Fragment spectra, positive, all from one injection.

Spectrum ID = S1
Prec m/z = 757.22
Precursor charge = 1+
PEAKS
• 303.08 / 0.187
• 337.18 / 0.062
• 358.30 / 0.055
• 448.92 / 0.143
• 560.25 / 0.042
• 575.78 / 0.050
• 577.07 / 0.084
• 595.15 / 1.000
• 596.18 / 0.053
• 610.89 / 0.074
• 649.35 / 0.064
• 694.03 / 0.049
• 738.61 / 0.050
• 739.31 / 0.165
Best ion formula, uncertain: C33H41O20+. The call may need more than this one scan. It comes off at 1040 s. Energy setting: 35.

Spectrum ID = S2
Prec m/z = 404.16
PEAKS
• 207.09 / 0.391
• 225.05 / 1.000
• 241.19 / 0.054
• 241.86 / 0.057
Best ion formula, uncertain: C17H26NO10+. The call may need more than this one scan. It comes off at 1094 s. Energy setting: 35.

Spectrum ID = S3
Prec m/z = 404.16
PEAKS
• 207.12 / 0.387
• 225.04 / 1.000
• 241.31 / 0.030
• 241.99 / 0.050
Best ion formula, uncertain: C17H26NO10+. The call may need more than this one scan. It comes off at 1095 s. Energy setting: 35.

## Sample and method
Species named by the depositors: Arabidopsis thaliana
Mass spectrometer: LTQ-FT (Thermo Fisher Scientific)
Run details: isolate: KDRI2022_SE20_AT0001; organism: Arabidopsis thaliana; tissue: leaf; genotype: wild-type
Data set: Arabidopsis thaliana leaf metabolite analysis for a software test
